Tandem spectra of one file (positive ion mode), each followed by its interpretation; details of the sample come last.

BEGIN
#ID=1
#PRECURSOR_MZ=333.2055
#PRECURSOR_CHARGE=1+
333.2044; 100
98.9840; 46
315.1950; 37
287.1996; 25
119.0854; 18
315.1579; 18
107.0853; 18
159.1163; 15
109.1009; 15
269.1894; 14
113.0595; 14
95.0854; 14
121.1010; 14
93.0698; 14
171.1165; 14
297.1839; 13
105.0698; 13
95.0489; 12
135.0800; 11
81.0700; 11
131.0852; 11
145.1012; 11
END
Ion formula C20H29O4+; adduct and structure open. Estimated probability 1.00. It comes off at 556 s.
Annotated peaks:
  m/z 81.0700 C6H9+
  m/z 93.0698 C7H9+
  m/z 95.0489 C6H7O+
  m/z 95.0854 C7H11+
  m/z 105.0698 C8H9+
  m/z 107.0853 C8H11+
  m/z 109.1009 C8H13+
  m/z 113.0595 C6H9O2+
  m/z 119.0854 C9H11+
  m/z 131.0852 C10H11+
  m/z 135.0800 C9H11O+
  m/z 159.1163 C12H15+
  m/z 171.1165 C13H15+
  m/z 269.1894 C19H25O+ loss of CH2O2 + H2O
  m/z 287.1996 C19H27O2+ loss of CH2O2
  m/z 297.1839 C20H25O2+ loss of 2 H2O
  m/z 315.1950 C20H27O3+ loss of H2O
  m/z 333.2044 C20H29O4+ precursor

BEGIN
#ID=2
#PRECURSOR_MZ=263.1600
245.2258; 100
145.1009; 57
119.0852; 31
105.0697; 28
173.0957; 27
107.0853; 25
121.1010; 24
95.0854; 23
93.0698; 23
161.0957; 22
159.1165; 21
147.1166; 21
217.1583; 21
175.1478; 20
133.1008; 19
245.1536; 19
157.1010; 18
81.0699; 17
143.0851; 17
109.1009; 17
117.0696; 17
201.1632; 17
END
Low-mass fragments fit 109.1009 C8H13+, 107.0853 C8H11+, 95.0854 C7H11+, 93.0698 C7H9+, 81.0699 C6H9+. No confident formula. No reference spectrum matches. It comes off at 561 s.

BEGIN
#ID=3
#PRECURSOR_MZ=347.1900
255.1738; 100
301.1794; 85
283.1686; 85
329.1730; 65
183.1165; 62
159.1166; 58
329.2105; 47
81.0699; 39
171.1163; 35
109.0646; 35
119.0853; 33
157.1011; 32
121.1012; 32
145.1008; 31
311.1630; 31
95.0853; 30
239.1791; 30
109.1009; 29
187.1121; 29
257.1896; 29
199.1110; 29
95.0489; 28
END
Probably not a sample metabolite as such: calcium adduct ion, CaC16H34NO2Cl+. Estimated probability 0.51. It comes off at 545 s.

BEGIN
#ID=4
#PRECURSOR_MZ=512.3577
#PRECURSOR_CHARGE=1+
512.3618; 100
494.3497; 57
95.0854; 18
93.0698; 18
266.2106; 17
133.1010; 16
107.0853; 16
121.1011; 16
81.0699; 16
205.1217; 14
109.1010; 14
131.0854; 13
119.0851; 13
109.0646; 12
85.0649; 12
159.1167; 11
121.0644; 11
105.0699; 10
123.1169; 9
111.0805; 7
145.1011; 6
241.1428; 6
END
Low-mass fragments fit 159.1167 C12H15+, 131.0854 C10H11+, 123.1169 C9H15+, 119.0851 C9H11+, 111.0805 C7H11O+, 109.1010 C8H13+, 109.0646 C7H9O+, 107.0853 C8H11+, 105.0699 C8H9+, 95.0854 C7H11+, 93.0698 C7H9+, 85.0649 C5H9O+, 81.0699 C6H9+. No confident formula. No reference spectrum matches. It comes off at 560 s.

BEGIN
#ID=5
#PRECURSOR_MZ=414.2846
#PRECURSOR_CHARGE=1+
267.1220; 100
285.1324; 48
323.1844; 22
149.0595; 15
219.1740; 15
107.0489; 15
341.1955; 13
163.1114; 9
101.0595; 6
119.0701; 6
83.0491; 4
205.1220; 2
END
Ion formula C22H40NO6+; adduct and structure open. Much of the strong signal is not assigned to this ion. It comes off at 558 s.

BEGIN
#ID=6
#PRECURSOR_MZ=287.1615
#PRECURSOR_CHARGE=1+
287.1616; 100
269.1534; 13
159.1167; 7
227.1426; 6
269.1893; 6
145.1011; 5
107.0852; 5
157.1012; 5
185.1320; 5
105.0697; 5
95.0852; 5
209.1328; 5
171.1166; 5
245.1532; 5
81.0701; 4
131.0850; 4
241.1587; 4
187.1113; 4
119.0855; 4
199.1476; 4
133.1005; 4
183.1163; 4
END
Low-mass fragments fit 159.1167 C12H15+, 131.0850 C10H11+, 119.0855 C9H11+, 107.0852 C8H11+, 105.0697 C8H9+, 95.0852 C7H11+, 81.0701 C6H9+. No confident formula. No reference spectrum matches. It comes off at 561 s.

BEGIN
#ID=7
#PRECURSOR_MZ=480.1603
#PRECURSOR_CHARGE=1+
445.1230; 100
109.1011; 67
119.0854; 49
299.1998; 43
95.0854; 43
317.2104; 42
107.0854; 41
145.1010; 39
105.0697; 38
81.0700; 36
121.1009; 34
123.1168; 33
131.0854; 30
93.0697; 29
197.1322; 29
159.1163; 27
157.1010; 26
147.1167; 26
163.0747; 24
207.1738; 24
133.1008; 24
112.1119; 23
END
Mass differences fit H2O + NH3 to 445.1230. Low-mass fragments fit 159.1163 C12H15+, 157.1010 C12H13+, 147.1167 C11H15+, 131.0854 C10H11+, 123.1168 C9H15+, 119.0854 C9H11+, 112.1119 C7H14N+, 109.1011 C8H13+, 107.0854 C8H11+, 105.0697 C8H9+, 95.0854 C7H11+, 93.0697 C7H9+, 81.0700 C6H9+. Ranked ion formulas (unconfirmed): C21H26N3O10+, score 0.27. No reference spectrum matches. It comes off at 551 s.

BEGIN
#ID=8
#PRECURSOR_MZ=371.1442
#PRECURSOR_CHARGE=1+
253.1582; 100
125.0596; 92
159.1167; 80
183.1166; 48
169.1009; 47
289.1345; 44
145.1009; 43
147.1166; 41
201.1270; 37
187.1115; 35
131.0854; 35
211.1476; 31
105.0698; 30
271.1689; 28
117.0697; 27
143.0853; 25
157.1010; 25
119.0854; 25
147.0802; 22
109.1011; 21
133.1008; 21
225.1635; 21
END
Low-mass fragments fit 169.1009 C13H13+, 159.1167 C12H15+, 157.1010 C12H13+, 147.1166 C11H15+, 143.0853 C11H11+, 131.0854 C10H11+, 125.0596 C7H9O2+, 119.0854 C9H11+, 117.0697 C9H9+, 109.1011 C8H13+, 105.0698 C8H9+. No confident formula. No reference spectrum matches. It comes off at 551 s.

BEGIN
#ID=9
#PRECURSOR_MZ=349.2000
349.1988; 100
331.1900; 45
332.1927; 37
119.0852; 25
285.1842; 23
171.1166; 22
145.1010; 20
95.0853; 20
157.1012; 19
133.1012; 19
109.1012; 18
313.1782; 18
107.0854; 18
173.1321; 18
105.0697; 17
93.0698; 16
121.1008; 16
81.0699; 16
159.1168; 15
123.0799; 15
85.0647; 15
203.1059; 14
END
Likely formula C20H28O5 ([M+H]+, ion C20H29O5+). Estimated probability 0.83. It comes off at 535 s.
Annotated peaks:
  m/z 81.0699 C6H9+
  m/z 85.0647 C5H9O+
  m/z 93.0698 C7H9+
  m/z 95.0853 C7H11+
  m/z 105.0697 C8H9+
  m/z 107.0854 C8H11+
  m/z 109.1012 C8H13+
  m/z 119.0852 C9H11+
  m/z 123.0799 C8H11O+
  m/z 157.1012 C12H13+
  m/z 159.1168 C12H15+
  m/z 171.1166 C13H15+
  m/z 173.1321 C13H17+
  m/z 203.1059 C13H15O2+
  m/z 285.1842 C19H25O2+ loss of CH2O2 + H2O
  m/z 313.1782 C20H25O3+ loss of 2 H2O
  m/z 331.1900 C20H27O4+ loss of H2O
  m/z 349.1988 C20H29O5+ precursor

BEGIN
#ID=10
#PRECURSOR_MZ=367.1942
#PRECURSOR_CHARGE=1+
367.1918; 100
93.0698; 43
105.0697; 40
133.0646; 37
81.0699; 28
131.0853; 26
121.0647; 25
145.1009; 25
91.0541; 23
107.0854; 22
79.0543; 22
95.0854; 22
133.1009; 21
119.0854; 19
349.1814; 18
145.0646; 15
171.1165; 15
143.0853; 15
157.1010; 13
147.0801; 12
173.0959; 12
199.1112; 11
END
Ranked ion formulas (unconfirmed): C20H31O4S+, score 0.54; C16H31O9+, score 0.41. If C20H31O4S+: fragment formulas: 349.1814 C20H29O3S+, 199.1112 C14H15O+, 173.0959 C12H13O+, 171.1165 C13H15+, 157.1010 C12H13+, 147.0801 C10H11O+, 145.0646 C10H9O+, 143.0853 C11H11+, 133.0646 C9H9O+, 131.0853 C10H11+, 121.0647 C8H9O+, 119.0854 C9H11+, 107.0854 C8H11+, 105.0697 C8H9+, 95.0854 C7H11+, 93.0698 C7H9+, 91.0541 C7H7+, 81.0699 C6H9+, 79.0543 C6H7+. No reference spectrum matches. It comes off at 541 s.

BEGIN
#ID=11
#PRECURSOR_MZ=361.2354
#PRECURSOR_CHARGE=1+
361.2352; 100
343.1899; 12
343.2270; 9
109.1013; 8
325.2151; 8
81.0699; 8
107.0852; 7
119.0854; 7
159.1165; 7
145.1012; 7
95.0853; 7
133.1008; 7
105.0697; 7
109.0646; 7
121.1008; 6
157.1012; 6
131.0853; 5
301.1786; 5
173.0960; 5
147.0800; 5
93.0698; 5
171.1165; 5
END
Likely formula C20H34O4 ([M+Na]+, ion C20H34NaO4+). Another ion of the same compound would help confirm this. Estimated probability 0.70. It comes off at 542 s.
Annotated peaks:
  m/z 81.0699 C6H9+
  m/z 93.0698 C7H9+
  m/z 95.0853 C7H11+
  m/z 105.0697 C8H9+
  m/z 107.0852 C8H11+
  m/z 109.0646 C7H9O+
  m/z 109.1013 C8H13+
  m/z 119.0854 C9H11+
  m/z 131.0853 C10H11+
  m/z 147.0800 C10H11O+
  m/z 157.1012 C12H13+
  m/z 159.1165 C12H15+
  m/z 171.1165 C13H15+
  m/z 173.0960 C12H13O+
  m/z 361.2352 C20H34NaO4+ precursor

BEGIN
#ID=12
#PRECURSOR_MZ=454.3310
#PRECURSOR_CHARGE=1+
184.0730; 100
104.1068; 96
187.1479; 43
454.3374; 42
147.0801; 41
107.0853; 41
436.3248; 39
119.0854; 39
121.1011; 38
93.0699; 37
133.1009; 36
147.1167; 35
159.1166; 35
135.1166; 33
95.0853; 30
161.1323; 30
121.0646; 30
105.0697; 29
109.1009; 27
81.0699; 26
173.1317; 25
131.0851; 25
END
Low-mass fragments fit 173.1317 C13H17+, 161.1323 C12H17+, 159.1166 C12H15+, 147.1167 C11H15+, 135.1166 C10H15+, 131.0851 C10H11+, 121.0646 C8H9O+, 119.0854 C9H11+, 109.1009 C8H13+, 107.0853 C8H11+, 105.0697 C8H9+, 104.1068 C5H14NO+, 95.0853 C7H11+, 93.0699 C7H9+, 81.0699 C6H9+. No confident formula. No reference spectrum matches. It comes off at 559 s.

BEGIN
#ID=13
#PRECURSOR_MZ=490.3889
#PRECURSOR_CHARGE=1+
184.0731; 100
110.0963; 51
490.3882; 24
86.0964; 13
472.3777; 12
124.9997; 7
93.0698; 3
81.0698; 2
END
Mass differences fit H2O to 472.3777. Low-mass fragments fit 110.0963 C7H12N+, 86.0964 C5H12N+. No confident formula. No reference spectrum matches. It comes off at 539 s.

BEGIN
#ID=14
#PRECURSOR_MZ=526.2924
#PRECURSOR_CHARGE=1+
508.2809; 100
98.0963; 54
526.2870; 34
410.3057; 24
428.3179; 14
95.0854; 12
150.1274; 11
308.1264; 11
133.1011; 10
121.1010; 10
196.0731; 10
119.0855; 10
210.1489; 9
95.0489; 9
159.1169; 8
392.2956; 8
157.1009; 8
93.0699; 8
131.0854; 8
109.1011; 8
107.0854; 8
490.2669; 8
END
Best ion formula, uncertain: C27H45NO7P+. This scan alone may not settle the call. Estimated probability 0.89. It comes off at 555 s.
Annotated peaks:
  m/z 93.0699 C7H9+
  m/z 95.0489 C6H7O+
  m/z 95.0854 C7H11+
  m/z 98.0963 C6H12N+
  m/z 107.0854 C8H11+
  m/z 109.1011 C8H13+
  m/z 119.0855 C9H11+
  m/z 131.0854 C10H11+
  m/z 150.1274 C10H16N+
  m/z 157.1009 C12H13+
  m/z 159.1169 C12H15+
  m/z 196.0731 C6H15NO4P+
  m/z 210.1489 C12H20NO2+
  m/z 308.1264 C12H23NO6P+
  m/z 508.2809 C27H43NO6P+ loss of H2O
  m/z 526.2870 C27H45NO7P+ precursor

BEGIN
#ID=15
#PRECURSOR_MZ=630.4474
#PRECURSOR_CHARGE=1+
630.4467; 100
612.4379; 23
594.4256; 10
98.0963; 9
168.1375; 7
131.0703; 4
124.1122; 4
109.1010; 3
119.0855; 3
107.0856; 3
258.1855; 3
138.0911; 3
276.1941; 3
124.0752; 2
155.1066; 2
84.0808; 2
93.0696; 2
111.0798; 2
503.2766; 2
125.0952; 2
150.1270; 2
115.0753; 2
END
Likely formula C36H59N3O6 ([M+H]+, ion C36H60N3O6+). Estimated probability 0.83. It comes off at 535 s.
Annotated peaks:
  m/z 84.0808 C5H10N+
  m/z 93.0696 C7H9+
  m/z 98.0963 C6H12N+
  m/z 107.0856 C8H11+
  m/z 109.1010 C8H13+
  m/z 111.0798 C7H11O+
  m/z 115.0753 C6H11O2+
  m/z 119.0855 C9H11+
  m/z 124.0752 C7H10NO+
  m/z 124.1122 C8H14N+
  m/z 125.0952 C8H13O+
  m/z 131.0703 C6H11O3+
  m/z 138.0911 C8H12NO+
  m/z 150.1270 C10H16N+
  m/z 155.1066 C9H15O2+
  m/z 168.1375 C10H18NO+
  m/z 258.1855 C17H24NO+
  m/z 276.1941 C17H26NO2+
  m/z 594.4256 C36H56N3O4+ loss of 2 H2O
  m/z 612.4379 C36H58N3O5+ loss of H2O
  m/z 630.4467 C36H60N3O6+ precursor

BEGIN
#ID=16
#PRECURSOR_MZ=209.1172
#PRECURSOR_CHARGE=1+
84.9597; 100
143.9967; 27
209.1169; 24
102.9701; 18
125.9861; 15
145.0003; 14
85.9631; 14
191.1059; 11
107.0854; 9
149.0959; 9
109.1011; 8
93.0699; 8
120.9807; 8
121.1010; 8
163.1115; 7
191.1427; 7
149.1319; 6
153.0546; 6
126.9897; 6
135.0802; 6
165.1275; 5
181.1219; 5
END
Ion formula C12H17O3+; adduct and structure open. This scan alone may not settle the call. Much of the strong signal is not assigned to this ion. It comes off at 553 s.

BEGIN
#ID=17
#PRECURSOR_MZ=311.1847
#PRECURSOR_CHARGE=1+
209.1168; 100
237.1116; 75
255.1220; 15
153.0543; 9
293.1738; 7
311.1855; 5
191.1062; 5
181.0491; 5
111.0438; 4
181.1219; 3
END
Likely formula C17H26O5 ([M+H]+, ion C17H27O5+). Estimated probability 0.83. It comes off at 551 s.
Annotated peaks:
  m/z 111.0438 C6H7O2+
  m/z 153.0543 C8H9O3+
  m/z 181.0491 C9H9O4+
  m/z 191.1062 C12H15O2+
  m/z 209.1168 C12H17O3+
  m/z 237.1116 C13H17O4+ loss of C4H10O
  m/z 255.1220 C13H19O5+ loss of C4H8
  m/z 293.1738 C17H25O4+ loss of H2O
  m/z 311.1855 C17H27O5+ precursor

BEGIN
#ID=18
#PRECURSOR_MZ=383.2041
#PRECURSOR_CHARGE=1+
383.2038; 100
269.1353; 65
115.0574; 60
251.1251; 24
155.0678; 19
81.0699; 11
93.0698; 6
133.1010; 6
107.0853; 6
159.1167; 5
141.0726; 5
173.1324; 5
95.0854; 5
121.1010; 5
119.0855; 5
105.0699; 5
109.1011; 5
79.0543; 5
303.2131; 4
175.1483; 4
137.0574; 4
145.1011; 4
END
Best ion formula, uncertain: C20H31O7+. This scan alone may not settle the call. Much of the strong signal is not assigned to this ion. It comes off at 536 s.

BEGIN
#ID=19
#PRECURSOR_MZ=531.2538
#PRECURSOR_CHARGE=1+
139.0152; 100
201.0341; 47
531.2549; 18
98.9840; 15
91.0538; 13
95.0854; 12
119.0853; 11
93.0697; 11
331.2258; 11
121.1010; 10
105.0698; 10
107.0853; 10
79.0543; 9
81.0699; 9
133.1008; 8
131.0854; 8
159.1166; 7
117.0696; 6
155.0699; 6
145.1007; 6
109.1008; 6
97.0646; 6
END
Low-mass fragments fit 159.1166 C12H15+, 155.0699 C8H11O3+, 131.0854 C10H11+, 119.0853 C9H11+, 117.0696 C9H9+, 109.1008 C8H13+, 107.0853 C8H11+, 105.0698 C8H9+, 97.0646 C6H9O+, 95.0854 C7H11+, 93.0697 C7H9+, 91.0538 C7H7+, 81.0699 C6H9+, 79.0543 C6H7+. Ranked ion formulas (unconfirmed): C26H44O7PS+, score 0.12. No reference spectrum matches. It comes off at 555 s.

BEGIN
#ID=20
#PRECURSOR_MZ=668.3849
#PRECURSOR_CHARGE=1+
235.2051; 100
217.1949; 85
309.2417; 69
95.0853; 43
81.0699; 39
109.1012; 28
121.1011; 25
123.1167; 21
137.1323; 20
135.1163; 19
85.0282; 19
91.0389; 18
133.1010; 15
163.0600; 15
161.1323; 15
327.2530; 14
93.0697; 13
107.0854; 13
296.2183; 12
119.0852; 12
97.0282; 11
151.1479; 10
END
Best ion formula, uncertain: C31H58NO14+. It comes off at 558 s.
Annotated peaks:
  m/z 81.0699 C6H9+
  m/z 85.0282 C4H5O2+
  m/z 91.0389 C3H7O3+
  m/z 93.0697 C7H9+
  m/z 95.0853 C7H11+
  m/z 97.0282 C5H5O2+
  m/z 107.0854 C8H11+
  m/z 109.1012 C8H13+
  m/z 119.0852 C9H11+
  m/z 123.1167 C9H15+
  m/z 135.1163 C10H15+
  m/z 137.1323 C10H17+
  m/z 151.1479 C11H19+
  m/z 161.1323 C12H17+
  m/z 163.0600 C6H11O5+
  m/z 217.1949 C16H25+
  m/z 235.2051 C16H27O+
  m/z 309.2417 C19H33O3+
  m/z 327.2530 C19H35O4+

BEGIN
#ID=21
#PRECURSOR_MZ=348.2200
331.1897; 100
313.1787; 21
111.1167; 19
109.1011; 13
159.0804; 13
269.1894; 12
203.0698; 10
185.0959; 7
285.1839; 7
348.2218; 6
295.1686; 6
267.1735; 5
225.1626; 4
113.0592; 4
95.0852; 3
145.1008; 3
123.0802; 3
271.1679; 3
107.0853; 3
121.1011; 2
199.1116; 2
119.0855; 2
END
Low-mass fragments fit 111.1167 C8H15+, 109.1011 C8H13+. No confident formula. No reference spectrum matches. It comes off at 534 s.

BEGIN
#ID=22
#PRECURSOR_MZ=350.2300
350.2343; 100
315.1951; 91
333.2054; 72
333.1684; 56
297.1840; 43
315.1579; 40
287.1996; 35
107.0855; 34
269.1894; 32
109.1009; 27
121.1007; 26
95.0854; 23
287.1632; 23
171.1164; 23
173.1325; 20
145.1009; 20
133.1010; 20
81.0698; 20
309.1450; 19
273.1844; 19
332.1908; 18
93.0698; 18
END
Low-mass fragments fit 109.1009 C8H13+, 107.0855 C8H11+, 95.0854 C7H11+, 93.0698 C7H9+, 81.0698 C6H9+. No confident formula. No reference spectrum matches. It comes off at 536 s.
